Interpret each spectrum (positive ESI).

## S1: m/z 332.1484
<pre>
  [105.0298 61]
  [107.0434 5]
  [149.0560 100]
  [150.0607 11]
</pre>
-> Composition C18H22NO5+; not identified further. This scan alone may not settle the call. Some main peaks are unassigned, so the spectrum may be mixed. RT 257 s.

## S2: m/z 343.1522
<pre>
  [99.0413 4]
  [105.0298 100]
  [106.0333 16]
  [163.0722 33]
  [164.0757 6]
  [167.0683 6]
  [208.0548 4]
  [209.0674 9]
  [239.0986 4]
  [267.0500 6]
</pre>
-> Composition C20H23O5+; not identified further. Some main peaks are unassigned, so the spectrum may be mixed. RT 256 s.

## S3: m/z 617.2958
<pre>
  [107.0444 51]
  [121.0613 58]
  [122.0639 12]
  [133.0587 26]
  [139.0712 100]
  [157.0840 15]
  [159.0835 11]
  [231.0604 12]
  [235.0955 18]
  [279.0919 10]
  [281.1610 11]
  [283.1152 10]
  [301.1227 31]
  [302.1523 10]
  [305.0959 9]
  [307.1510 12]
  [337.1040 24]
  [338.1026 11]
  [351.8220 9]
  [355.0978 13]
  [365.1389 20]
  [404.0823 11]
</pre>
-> Tentative composition C33H45O11+. This scan alone may not settle the call. Some main peaks are unassigned, so the spectrum may be mixed. RT 271 s.

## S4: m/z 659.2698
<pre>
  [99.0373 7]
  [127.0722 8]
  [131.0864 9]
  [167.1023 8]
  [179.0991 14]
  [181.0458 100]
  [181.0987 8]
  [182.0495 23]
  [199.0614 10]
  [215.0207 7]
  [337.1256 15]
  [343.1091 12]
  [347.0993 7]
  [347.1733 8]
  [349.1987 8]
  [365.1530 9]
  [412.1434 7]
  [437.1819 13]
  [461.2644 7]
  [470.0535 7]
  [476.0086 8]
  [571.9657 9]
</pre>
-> Tentative composition C34H43O13+. This scan alone may not settle the call. Some main peaks are unassigned, so the spectrum may be mixed. RT 266 s.

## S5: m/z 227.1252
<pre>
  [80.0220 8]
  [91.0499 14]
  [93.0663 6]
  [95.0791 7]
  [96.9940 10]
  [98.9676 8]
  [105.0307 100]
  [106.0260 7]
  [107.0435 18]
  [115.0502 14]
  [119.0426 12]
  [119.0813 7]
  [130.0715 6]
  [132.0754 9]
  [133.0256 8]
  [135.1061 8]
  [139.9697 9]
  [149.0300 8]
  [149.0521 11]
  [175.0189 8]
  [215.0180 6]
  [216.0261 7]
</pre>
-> Tentative composition C10H20NaO4+. Another ion of the same compound would help confirm this. RT 271 s.

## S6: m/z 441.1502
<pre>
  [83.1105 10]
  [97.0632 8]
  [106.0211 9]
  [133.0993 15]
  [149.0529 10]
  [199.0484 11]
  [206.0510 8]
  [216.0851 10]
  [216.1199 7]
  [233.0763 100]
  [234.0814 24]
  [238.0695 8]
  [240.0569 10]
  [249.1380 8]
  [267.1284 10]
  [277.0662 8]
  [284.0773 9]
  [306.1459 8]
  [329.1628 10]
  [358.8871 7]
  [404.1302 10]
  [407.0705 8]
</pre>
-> Tentative composition C22H26NaO8+. This scan alone may not settle the call. RT 266 s.

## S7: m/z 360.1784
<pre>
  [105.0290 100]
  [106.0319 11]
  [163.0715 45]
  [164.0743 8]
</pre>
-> Composition C20H26NO5+; not identified further. Some main peaks are unassigned, so the spectrum may be mixed. RT 264 s.

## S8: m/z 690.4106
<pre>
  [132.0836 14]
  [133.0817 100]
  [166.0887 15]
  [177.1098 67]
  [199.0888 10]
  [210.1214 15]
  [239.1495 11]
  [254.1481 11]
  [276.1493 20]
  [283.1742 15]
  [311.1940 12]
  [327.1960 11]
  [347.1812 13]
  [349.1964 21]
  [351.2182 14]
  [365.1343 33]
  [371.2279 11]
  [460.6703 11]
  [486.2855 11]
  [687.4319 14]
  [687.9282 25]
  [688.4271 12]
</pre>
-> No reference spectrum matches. Formula: undetermined. RT 256 s.

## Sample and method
Sample origin: Homo sapiens
Acquired on: maXis
Study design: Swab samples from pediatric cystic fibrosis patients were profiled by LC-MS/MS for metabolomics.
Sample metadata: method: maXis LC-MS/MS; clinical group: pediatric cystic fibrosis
Title: Pediatric CF samples
